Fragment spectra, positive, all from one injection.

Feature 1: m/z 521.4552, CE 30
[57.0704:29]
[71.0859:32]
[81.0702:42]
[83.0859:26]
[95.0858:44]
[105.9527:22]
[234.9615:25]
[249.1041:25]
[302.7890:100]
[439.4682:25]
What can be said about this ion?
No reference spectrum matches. No confident formula. RT = 569 s

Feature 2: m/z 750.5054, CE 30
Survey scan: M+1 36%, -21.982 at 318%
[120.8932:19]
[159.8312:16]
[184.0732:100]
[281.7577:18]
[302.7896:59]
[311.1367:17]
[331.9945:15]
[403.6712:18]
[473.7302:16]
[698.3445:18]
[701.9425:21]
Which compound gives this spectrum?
Probably PC 34:6, C42H72NO8P, as [M+H]+. Some main peaks are unassigned, so the spectrum may be mixed. RT = 570 s

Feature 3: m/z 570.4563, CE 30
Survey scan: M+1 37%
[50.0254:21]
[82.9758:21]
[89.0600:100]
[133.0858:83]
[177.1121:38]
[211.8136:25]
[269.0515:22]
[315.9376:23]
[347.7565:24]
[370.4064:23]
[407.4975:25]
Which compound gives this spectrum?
Tentative composition C29H64NO9+. This spectrum alone may not be enough to confirm it. RT = 570 s.
Fragment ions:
- 89.0600 C4H9O2+
- 133.0858 C6H13O3+
- 177.1121 C8H17O4+

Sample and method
MS platform: Thermo Q Exactive HF-X Orbitrap
Run type: pooled QC
Method: data-dependent MS2, positive mode
Sample metadata: chromatography: Reversed phase; Thermo Accucore C30 (150 x 2.1mm,2.6um); material: Hep3B Cells
Title: Hep3B PNPLA3 wild type and PNPLA3(I148M) lipidomics
